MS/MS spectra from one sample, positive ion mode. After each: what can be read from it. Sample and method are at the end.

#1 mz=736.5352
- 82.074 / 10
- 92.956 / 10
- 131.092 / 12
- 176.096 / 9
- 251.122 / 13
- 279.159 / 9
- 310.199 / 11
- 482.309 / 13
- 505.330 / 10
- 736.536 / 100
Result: Composition C40H75NNaO9+; not identified further. Another ion of the same compound would help confirm this. It comes off at 509 s.

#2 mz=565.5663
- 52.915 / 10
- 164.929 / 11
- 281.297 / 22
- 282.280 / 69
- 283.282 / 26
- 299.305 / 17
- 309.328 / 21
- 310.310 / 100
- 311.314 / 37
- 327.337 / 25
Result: Tentatively N-[2-(hexadecanoylamino)ethyl]octadecanamide, CCCCCCCCCCCCCCCCCC(=O)NCCNC(=O)CCCCCCCCCCCCCCC or a related isomer (C36H72N2O2, [M+H]+). A better scan would help confirm this. It comes off at 475 s.
Peaks: 327.337: C20H43N2O+; 310.310: C20H40NO+; 309.328: C20H41N2+; 299.305: C18H39N2O+; 282.280: C18H36NO+
Chance of each structure for C36H72N2O2 [M+H]+: N-[2-(hexadecanoylamino)ethyl]octadecanamide, CCCCCCCCCCCCCCCCCC(=O)NCCNC(=O)CCCCCCCCCCCCCCC 0.69; not listed 0.31

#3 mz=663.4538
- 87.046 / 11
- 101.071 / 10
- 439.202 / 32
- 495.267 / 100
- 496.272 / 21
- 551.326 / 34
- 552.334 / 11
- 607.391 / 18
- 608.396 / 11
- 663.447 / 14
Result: Likely Tris(2,4-di-tert-butylphenyl)phosphate, CC(C)(C)c1ccc(OP(=O)(Oc2ccc(C(C)(C)C)cc2C(C)(C)C)Oc2ccc(C(C)(C)C)cc2C(C)(C)C)c(C(C)(C)C)c1 (C42H63O4P, [M+H]+). Class: Organic phosphoric acids and derivatives. It comes off at 495 s.
Peaks: 608.396: C38H57O4P+•; 607.391: C38H56O4P+; 552.334: C34H49O4P+•; 551.326: C34H48O4P+; 495.267: C30H40O4P+; 439.202: C26H32O4P+
Chance of each structure for C42H63O4P [M+H]+: Tris(2,4-di-tert-butylphenyl)phosphate, CC(C)(C)c1ccc(OP(=O)(Oc2ccc(C(C)(C)C)cc2C(C)(C)C)Oc2ccc(C(C)(C)C)cc2C(C)(C)C)c(C(C)(C)C)c1 0.77; not listed 0.23

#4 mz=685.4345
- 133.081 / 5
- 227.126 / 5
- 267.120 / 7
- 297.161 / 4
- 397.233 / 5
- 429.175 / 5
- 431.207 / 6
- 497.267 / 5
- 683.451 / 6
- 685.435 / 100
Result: Ion formula probably C42H63NaO4P+. Another ion of the same compound would help confirm this. It comes off at 488 s.

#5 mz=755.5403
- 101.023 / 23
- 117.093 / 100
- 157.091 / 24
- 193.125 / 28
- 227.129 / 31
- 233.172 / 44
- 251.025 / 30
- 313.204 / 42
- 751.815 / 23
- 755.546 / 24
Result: Low-mass fragments fit 101.023 C4H5O3+. No formula scored well. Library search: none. It comes off at 493 s.

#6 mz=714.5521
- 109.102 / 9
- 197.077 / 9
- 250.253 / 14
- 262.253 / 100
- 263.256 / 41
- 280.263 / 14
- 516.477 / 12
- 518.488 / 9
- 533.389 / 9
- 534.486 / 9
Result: Tentatively the lipid HexCer 34:2;O3 (C40H75NO9, [M+H]+). It comes off at 509 s.
Peaks: 534.486: C34H64NO3+; 516.477: C34H62NO2+; 280.263: C18H34NO+; 262.253: C18H32N+; 250.253: C17H32N+; 109.102: C8H13+

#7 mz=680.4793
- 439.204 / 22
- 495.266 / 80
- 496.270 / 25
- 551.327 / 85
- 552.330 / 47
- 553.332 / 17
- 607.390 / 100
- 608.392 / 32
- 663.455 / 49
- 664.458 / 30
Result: Likely Tris(2,4-di-tert-butylphenyl)phosphate, CC(C)(C)c1ccc(OP(=O)(Oc2ccc(C(C)(C)C)cc2C(C)(C)C)Oc2ccc(C(C)(C)C)cc2C(C)(C)C)c(C(C)(C)C)c1 (C42H63O4P, [M+NH4]+). Class: Organic phosphoric acids and derivatives. It comes off at 495 s.
Peaks: 664.458: C42H65O4P+•; 663.455: C42H64O4P+; 607.390: C38H56O4P+; 551.327: C34H48O4P+; 495.266: C30H40O4P+; 439.204: C26H32O4P+
Chance of each structure for C42H63O4P [M+NH4]+: Tris(2,4-di-tert-butylphenyl)phosphate, CC(C)(C)c1ccc(OP(=O)(Oc2ccc(C(C)(C)C)cc2C(C)(C)C)Oc2ccc(C(C)(C)C)cc2C(C)(C)C)c(C(C)(C)C)c1 0.77; not listed 0.23

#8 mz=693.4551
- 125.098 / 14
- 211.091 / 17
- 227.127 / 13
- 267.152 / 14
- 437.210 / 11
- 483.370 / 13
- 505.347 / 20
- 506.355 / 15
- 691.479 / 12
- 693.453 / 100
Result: Composition C37H66NaO10+; not identified further. A better scan would help confirm this. It comes off at 489 s.

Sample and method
Organism or sample type: Homo sapiens
Acquired on: maXis
Study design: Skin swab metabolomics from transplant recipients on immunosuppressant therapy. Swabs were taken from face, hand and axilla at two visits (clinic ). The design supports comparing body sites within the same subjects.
Material: face skin swab
Time: clinic visit
Method: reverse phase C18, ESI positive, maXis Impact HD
Clinical group: transplant recipients, chronic illness
Treatment: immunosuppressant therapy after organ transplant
Extract: methanol 100%
Side: Left
Dataset: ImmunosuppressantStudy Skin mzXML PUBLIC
